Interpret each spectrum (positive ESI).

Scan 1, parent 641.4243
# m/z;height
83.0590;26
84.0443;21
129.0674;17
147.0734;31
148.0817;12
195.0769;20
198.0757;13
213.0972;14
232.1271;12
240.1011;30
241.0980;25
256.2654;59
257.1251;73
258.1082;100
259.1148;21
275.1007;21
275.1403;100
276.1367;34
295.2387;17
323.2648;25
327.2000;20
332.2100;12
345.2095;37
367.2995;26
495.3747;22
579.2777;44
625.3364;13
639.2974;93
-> By mass alone: 84.0443 C4H6NO+. Retention 324 s.

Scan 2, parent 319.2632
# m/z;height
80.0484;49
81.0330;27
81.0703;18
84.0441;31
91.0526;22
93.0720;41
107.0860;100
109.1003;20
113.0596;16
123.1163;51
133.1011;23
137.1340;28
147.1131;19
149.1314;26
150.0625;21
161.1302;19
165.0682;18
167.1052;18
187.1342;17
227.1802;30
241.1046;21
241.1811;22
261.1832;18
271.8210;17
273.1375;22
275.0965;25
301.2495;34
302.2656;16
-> Ion formula C21H35O2+; adduct and structure open. Retention 325 s.

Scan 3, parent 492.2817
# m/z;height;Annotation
81.0701;7;C6H9+
119.0853;16;C9H11+
122.1134;8;
132.8334;9;
133.0992;13;
161.1266;6;
162.1322;8;
163.1494;7;
173.0994;6;
175.1482;100;C13H19+
176.1512;33;
193.1593;6;C13H21O+
234.0375;7;
253.1801;6;C15H25O3+
293.2071;10;
295.1956;7;
355.2107;11;C19H31O6+
373.2708;6;
375.2114;8;
413.2484;7;
415.2292;30;
421.1379;16;
426.1432;10;
435.2384;10;
437.2016;8;
437.2249;7;
444.1497;20;
471.1438;6;
-> C23H42NO10+; most likely C23H38O10 as [M+NH4]+. No structure assigned. This scan alone may not settle the call. Estimated probability 0.86. Retention 326 s.

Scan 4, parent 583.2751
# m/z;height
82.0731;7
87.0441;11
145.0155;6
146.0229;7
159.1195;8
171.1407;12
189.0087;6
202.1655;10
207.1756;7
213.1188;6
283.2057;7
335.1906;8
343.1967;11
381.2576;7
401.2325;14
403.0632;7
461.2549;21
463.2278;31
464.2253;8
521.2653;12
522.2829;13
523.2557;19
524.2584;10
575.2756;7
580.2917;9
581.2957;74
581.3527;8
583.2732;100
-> Tentative composition C27H44NaO12+. This scan alone may not settle the call. Retention 329 s.

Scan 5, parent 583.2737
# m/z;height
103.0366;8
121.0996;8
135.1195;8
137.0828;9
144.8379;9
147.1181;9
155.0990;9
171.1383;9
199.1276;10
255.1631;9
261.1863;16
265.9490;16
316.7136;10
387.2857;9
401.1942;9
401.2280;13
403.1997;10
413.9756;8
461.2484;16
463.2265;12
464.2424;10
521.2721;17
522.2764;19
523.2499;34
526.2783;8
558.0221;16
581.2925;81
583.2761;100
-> Tentative composition C27H44NaO12+. This scan alone may not settle the call. Retention 329 s.

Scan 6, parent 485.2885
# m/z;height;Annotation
119.0826;3;
127.0915;3;
147.1185;3;
163.1489;4;
173.0250;5;
175.1307;4;
198.9905;3;
205.0166;4;
223.0823;5;
230.0518;5;
239.2542;4;
247.0554;5;
303.0694;4;
311.2595;6;C19H35O3+
313.2729;100;C19H37O3+
314.2815;16;
381.0161;4;
401.1600;4;
419.1759;11;
420.1950;4;
429.1514;3;
437.1820;4;
438.1759;4;
441.2462;4;
451.2314;4;
460.1930;4;
483.2574;4;
483.2923;4;
-> Probably LPG 16:0, C22H45O9P, as [M+H]+. Estimated probability 0.75. Retention 330 s.

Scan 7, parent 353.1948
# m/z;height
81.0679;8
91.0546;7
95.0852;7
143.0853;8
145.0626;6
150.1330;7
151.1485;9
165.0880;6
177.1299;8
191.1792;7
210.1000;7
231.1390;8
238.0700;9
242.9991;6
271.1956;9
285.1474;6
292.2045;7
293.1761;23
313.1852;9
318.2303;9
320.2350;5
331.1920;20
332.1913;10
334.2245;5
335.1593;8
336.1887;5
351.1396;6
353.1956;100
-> Ion formula C17H30NaO6+; adduct and structure open. This scan alone may not settle the call. Retention 332 s.

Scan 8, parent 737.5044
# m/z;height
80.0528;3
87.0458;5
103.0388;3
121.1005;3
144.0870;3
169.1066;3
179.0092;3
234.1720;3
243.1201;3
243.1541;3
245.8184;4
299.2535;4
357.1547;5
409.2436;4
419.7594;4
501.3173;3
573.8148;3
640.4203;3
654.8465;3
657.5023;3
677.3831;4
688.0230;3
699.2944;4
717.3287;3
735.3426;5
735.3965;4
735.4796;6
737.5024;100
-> Tentative composition C36H74NaO13+. Another ion of the same compound would help confirm this. Retention 332 s.

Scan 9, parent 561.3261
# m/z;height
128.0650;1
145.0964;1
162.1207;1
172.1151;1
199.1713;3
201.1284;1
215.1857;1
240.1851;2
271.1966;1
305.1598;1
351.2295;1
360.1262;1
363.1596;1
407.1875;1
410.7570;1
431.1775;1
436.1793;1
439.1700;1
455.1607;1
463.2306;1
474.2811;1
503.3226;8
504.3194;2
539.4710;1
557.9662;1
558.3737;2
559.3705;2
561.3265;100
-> Ion formula C26H50NaO11+; adduct and structure open. This scan alone may not settle the call. Retention 338 s.

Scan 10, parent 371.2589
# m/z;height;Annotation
95.0849;3;
121.0649;100;C8H9O+
122.0669;10;
123.1162;3;
135.0806;8;C9H11O+
135.1174;3;
147.0801;19;C10H11O+
147.1159;3;
159.0793;3;
161.0965;14;C11H13O+
173.0977;7;
175.1106;3;
175.1488;4;
187.1131;2;
201.1664;5;
219.1726;7;
229.1602;3;
237.1830;6;
238.1890;2;
243.1744;2;
249.1835;8;C16H25O2+
257.1864;2;
263.2021;5;
335.2370;16;C24H31O+
336.2393;6;
353.2472;31;C24H33O2+
354.2519;5;
371.2583;38;C24H35O3+ precursor
-> Tentatively 3-Oxochola-1,4-dien-24-oic Acid, CC(CCC(=O)O)C1CCC2C3CCC4=CC(=O)C=CC4(C)C3CCC12C (C24H34O3, [M+H]+). Estimated probability 0.63. Retention 340 s.
Possible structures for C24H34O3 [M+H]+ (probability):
3-Oxochola-1,4-dien-24-oic Acid, CC(CCC(=O)O)C1CCC2C3CCC4=CC(=O)C=CC4(C)C3CCC12C, p=0.63
not listed, p=0.37

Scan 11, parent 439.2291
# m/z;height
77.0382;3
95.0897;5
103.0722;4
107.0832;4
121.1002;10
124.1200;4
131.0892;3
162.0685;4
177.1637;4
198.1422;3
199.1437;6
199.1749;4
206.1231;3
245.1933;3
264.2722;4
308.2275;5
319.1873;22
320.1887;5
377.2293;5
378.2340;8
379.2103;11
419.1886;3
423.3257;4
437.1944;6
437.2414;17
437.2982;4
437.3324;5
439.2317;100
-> Tentative composition C21H36NaO8+. This scan alone may not settle the call. Retention 340 s.

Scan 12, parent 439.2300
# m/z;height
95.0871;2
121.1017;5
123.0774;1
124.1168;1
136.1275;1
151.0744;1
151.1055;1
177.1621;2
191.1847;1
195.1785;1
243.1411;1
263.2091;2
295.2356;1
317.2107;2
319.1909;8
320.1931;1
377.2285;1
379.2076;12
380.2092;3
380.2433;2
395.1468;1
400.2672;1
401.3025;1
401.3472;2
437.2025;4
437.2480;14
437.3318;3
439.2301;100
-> Tentative composition C21H36NaO8+. Retention 341 s.

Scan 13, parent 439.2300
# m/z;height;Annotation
79.0549;1;C6H7+
89.0573;1;
93.0707;1;C7H9+
95.0845;2;C7H11+
109.1021;2;C8H13+
111.1180;2;
121.0990;3;
133.1030;1;
135.1173;2;C10H15+
149.1339;2;
159.0896;1;
177.1295;1;
178.1664;1;
216.1481;1;
259.1705;3;
317.2047;1;
319.1537;2;C18H23O5+
319.1898;8;C19H27O4+
378.2360;1;
379.2087;12;C19H32NaO6+
380.2077;2;
398.1691;1;
412.9799;1;
420.1494;1;
437.2052;2;
437.2487;5;
437.3253;1;
439.2314;100;C21H36NaO8+ precursor
-> Tentative composition C21H36NaO8+. Estimated probability 0.68. Retention 342 s.

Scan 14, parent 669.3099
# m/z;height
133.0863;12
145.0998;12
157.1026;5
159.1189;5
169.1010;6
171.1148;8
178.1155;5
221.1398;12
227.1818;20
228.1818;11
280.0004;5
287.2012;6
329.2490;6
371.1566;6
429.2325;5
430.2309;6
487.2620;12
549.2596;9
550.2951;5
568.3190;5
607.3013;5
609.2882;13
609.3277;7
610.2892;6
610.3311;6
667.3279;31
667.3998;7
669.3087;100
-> Tentative composition C31H50NaO14+. This scan alone may not settle the call. Retention 343 s.

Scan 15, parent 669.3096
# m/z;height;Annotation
129.0717;4;
143.0856;5;C11H11+
145.1018;4;C11H13+
147.1159;3;C11H15+
161.1339;5;
171.1188;3;
188.1028;4;
211.1384;3;
227.1833;11;
309.1801;3;
336.7014;3;
349.2270;3;
367.2216;3;C22H32NaO3+
369.2068;5;
415.2179;3;C17H35O11+
429.2225;5;C23H34NaO6+
487.2444;3;
489.2512;4;C20H41O13+
490.2545;3;C25H39NaO8+•
524.2653;3;
547.2876;5;
549.2643;9;C27H42NaO10+
607.3086;8;C30H48NaO11+
609.2856;27;C29H46NaO12+
610.2899;13;
611.2950;4;
667.3248;15;
669.3087;100;C31H50NaO14+ precursor
-> Tentative composition C31H50NaO14+. Estimated probability 0.59. Retention 344 s.

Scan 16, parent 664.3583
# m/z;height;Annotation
89.0596;23;C4H9O2+
95.0843;21;
127.1505;10;
133.0886;29;
143.0863;13;C11H11+
166.0701;12;C5H12NO5+
169.1080;12;
171.1169;15;C13H15+
185.1364;17;
210.1163;15;
221.1436;13;
227.1805;100;C17H23+
228.1824;43;
287.2025;27;
347.2201;12;C21H31O4+
525.3101;11;
547.2875;18;C30H43O9+
549.2385;14;C24H39NO13+•
585.3280;12;C30H49O11+
587.3079;51;C29H47O12+
588.3135;17;
588.7473;13;
607.3052;39;
609.2858;22;
661.3509;12;
661.4196;17;
662.4147;16;
664.3572;15;C31H54NO14+ precursor
-> Tentative composition C31H54NO14+. Another ion of the same compound would help confirm this. Estimated probability 0.62. Retention 344 s.

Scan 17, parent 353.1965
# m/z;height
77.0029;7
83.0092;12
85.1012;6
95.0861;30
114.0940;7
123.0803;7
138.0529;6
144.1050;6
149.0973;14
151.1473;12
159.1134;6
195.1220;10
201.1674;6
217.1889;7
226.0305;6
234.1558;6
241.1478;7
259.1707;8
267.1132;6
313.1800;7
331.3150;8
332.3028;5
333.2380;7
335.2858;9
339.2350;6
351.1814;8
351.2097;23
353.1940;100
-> Tentative composition C19H29O6+. This scan alone may not settle the call. Retention 344 s.

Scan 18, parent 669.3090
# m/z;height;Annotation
89.0579;2;
95.0876;2;
101.8822;2;
117.0922;2;
119.0860;2;C9H11+
124.0809;2;
133.0918;2;
137.0458;2;
146.0947;2;
157.0947;3;
171.1129;2;
204.0867;2;
227.1806;11;C17H23+
228.1865;6;C17H24+•
347.2584;2;C22H35O3+
369.1998;3;
429.2299;3;C18H37O11+
489.2478;6;C25H38NaO8+
528.2867;2;
547.2862;3;
548.9266;2;
549.2638;11;C27H42NaO10+
607.3074;5;C30H48NaO11+
608.3331;3;
609.2866;18;C29H46NaO12+
610.2915;9;C29H47NaO12+•
667.3318;17;
669.3092;100;C31H50NaO14+ precursor
-> Tentative composition C31H50NaO14+. Estimated probability 0.84. Retention 345 s.

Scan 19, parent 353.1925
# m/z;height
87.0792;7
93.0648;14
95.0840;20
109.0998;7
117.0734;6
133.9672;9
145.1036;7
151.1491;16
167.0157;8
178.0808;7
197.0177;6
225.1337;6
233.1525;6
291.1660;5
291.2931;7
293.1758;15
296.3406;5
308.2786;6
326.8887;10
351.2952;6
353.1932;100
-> Tentative composition C17H30NaO6+. This scan alone may not settle the call. Retention 345 s.

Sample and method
Organism: Homo sapiens
Mass spectrometer: maXis
Study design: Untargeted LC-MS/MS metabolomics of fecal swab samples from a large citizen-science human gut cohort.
Material: feces
Clinical group: unhealthy (not otherwise specified)
Extract: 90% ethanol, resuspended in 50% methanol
Title: AmericanGut3K dataset
